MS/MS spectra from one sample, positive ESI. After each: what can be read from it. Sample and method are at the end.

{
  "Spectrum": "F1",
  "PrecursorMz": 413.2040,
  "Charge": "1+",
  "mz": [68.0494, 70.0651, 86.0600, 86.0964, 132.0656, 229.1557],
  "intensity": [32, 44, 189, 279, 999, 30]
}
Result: Ion C18H29N4O7+, likely [M+H]+ of C18H28N4O7; structure open. Eluted at 3.0 min.
Assigned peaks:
  132.0656 C5H10NO3+
  86.0964 C5H12N+
  86.0600 C4H8NO+
  70.0651 C4H8N+

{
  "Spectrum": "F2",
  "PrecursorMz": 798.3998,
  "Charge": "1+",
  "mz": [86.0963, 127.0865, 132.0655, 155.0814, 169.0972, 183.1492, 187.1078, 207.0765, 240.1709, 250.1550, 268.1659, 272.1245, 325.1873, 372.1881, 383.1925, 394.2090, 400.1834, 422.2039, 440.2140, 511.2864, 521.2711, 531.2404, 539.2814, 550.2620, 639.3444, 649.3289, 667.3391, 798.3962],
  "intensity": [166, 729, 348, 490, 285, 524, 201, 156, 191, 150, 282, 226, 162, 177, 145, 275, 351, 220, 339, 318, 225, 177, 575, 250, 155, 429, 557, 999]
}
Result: Tentative composition C34H56N9O13+. Eluted at 3.1 min.
Assigned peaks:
  798.3962 precursor
  667.3391 C29H47N8O10+
  531.2404 C21H35N6O10+
  268.1659 C13H22N3O3+
  250.1550 C13H20N3O2+
  240.1709 C12H22N3O2+
  207.0765 C10H11N2O3+
  187.1078 C8H15N2O3+
  183.1492 C10H19N2O+
  169.0972 C8H13N2O2+
  155.0814 C7H11N2O2+
  132.0655 C5H10NO3+
  127.0865 C6H11N2O+
  86.0963 C5H12N+

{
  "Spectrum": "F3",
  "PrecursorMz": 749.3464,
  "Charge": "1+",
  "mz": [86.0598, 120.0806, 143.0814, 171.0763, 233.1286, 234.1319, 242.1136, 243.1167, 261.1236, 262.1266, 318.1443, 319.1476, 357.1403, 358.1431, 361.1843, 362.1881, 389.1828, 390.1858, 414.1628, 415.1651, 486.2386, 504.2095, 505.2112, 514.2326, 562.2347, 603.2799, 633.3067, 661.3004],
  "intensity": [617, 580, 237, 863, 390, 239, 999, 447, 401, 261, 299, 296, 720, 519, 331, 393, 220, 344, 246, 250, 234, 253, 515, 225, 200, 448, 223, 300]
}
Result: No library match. Formula: undetermined. Low-mass fragments fit 171.0763 C7H11N2O3+, 143.0814 C6H11N2O2+, 120.0806 C8H10N+, 86.0598 C4H8NO+. Eluted at 3.1 min.

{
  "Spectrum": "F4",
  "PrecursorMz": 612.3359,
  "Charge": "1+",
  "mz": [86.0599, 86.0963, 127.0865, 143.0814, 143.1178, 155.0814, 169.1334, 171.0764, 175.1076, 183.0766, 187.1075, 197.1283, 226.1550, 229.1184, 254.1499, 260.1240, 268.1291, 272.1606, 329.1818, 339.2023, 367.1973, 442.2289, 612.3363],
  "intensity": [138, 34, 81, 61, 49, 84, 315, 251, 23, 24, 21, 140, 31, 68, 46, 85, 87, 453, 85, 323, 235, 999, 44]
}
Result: Tentative composition C27H46N7O9+. Eluted at 3.1 min.
Assigned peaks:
  612.3363 precursor
  442.2289 C19H32N5O7+
  272.1606 C12H22N3O4+
  268.1291 C12H18N3O4+
  260.1240 C10H18N3O5+
  254.1499 C12H20N3O3+
  229.1184 C10H17N2O4+
  197.1283 C10H17N2O2+
  171.0764 C7H11N2O3+
  169.1334 C9H17N2O+
  155.0814 C7H11N2O2+
  143.1178 C7H15N2O+
  143.0814 C6H11N2O2+
  127.0865 C6H11N2O+
  86.0599 C4H8NO+

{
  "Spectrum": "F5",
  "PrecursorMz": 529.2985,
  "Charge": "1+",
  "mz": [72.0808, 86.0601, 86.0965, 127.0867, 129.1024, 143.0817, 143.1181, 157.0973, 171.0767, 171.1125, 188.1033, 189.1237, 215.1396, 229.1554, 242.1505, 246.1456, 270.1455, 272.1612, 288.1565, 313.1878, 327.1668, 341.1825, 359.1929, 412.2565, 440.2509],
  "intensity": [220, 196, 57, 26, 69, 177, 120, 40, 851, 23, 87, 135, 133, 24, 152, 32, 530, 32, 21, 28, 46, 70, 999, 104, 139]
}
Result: Ion C23H41N6O8+, likely [M+H]+ of C23H40N6O8; structure open. Class: Carboxylic acids and derivatives. Eluted at 3.2 min.
Assigned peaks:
  440.2509 C20H34N5O6+ (loss of C3H7NO2)
  412.2565 C19H34N5O5+
  359.1929 C15H27N4O6+
  341.1825 C15H25N4O5+
  327.1668 C14H23N4O5+
  270.1455 C12H20N3O4+
  242.1505 C11H20N3O3+
  215.1396 C10H19N2O3+
  189.1237 C8H17N2O3+
  188.1033 C7H14N3O3+
  171.0767 C7H11N2O3+
  157.0973 C7H13N2O2+
  143.1181 C7H15N2O+
  143.0817 C6H11N2O2+
  129.1024 C6H13N2O+
  86.0965 C5H12N+
  86.0601 C4H8NO+
  72.0808 C4H10N+

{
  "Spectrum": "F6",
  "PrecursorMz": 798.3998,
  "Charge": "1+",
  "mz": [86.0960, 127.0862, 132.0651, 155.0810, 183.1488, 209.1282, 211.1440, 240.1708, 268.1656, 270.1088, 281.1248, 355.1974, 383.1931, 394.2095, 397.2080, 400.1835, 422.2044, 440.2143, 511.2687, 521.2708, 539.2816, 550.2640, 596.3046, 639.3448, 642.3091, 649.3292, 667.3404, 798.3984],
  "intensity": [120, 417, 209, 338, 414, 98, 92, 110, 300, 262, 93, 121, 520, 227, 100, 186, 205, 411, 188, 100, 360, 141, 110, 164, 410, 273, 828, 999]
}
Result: Tentative composition C34H56N9O13+. Eluted at 3.2 min.
Assigned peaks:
  798.3984 precursor
  667.3404 C29H47N8O10+
  642.3091 C27H44N7O11+
  268.1656 C13H22N3O3+
  240.1708 C12H22N3O2+
  211.1440 C11H19N2O2+
  209.1282 C11H17N2O2+
  183.1488 C10H19N2O+
  155.0810 C7H11N2O2+
  132.0651 C5H10NO3+
  127.0862 C6H11N2O+
  86.0960 C5H12N+

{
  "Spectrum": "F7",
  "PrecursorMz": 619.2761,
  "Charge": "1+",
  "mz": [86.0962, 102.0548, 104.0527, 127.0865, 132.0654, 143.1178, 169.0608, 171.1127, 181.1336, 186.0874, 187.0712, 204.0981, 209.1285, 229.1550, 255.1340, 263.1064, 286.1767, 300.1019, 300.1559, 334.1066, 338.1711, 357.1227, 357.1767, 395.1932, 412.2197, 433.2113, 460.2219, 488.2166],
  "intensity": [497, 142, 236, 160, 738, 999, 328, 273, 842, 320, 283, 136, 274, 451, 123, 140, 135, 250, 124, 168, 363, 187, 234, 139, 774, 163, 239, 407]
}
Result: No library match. Formula candidates: C25H43N6O10S+ 0.20. Low-mass fragments fit 171.1127 C8H15N2O2+, 169.0608 C7H9N2O3+, 143.1178 C7H15N2O+, 132.0654 C5H10NO3+, 127.0865 C6H11N2O+, 102.0548 C4H8NO2+, 86.0962 C5H12N+. Eluted at 3.2 min.

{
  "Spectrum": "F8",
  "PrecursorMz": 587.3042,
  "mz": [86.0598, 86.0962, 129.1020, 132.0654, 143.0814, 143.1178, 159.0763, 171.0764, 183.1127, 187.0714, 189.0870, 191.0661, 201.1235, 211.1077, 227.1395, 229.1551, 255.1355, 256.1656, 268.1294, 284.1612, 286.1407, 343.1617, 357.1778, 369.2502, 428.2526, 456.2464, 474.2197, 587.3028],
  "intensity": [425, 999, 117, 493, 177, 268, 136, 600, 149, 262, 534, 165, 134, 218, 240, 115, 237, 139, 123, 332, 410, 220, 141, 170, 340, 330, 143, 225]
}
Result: Tentative composition C25H43N6O10+. Eluted at 3.2 min.
Chance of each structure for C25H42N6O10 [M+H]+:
  CC(=O)NC(CCC(N)=O)C(=O)NC(CC(C)C)C(=O)NC(CC(=O)O)C(=O)NC(CC(C)C)C(=O)NCC(=O)O 0.15
  not listed 0.85
Assigned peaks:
  587.3028 precursor
  474.2197 C19H32N5O9+
  456.2464 C20H34N5O7+
  369.2502 C18H33N4O4+
  357.1778 C15H25N4O6+
  343.1617 C14H23N4O6+
  286.1407 C12H20N3O5+
  284.1612 C13H22N3O4+
  268.1294 C12H18N3O4+
  256.1656 C12H22N3O3+
  255.1355 C13H15N6+
  229.1551 C11H21N2O3+
  227.1395 C11H19N2O3+
  211.1077 C10H15N2O3+
  201.1235 C9H17N2O3+
  191.0661 C6H11N2O5+
  189.0870 C7H13N2O4+
  187.0714 C7H11N2O4+
  183.1127 C9H15N2O2+
  171.0764 C7H11N2O3+
  159.0763 C6H11N2O3+
  143.1178 C7H15N2O+
  143.0814 C6H11N2O2+
  132.0654 C5H10NO3+
  129.1020 C6H13N2O+
  86.0962 C5H12N+
  86.0598 C4H8NO+

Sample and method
Organism: Burkholderia
Mass spectrometer: Orbitrap ID-X
Medium: 2S4G
Extract: methanol pellet extraction
Method: Orbitrap ID-X LC-MS/MS
Dataset: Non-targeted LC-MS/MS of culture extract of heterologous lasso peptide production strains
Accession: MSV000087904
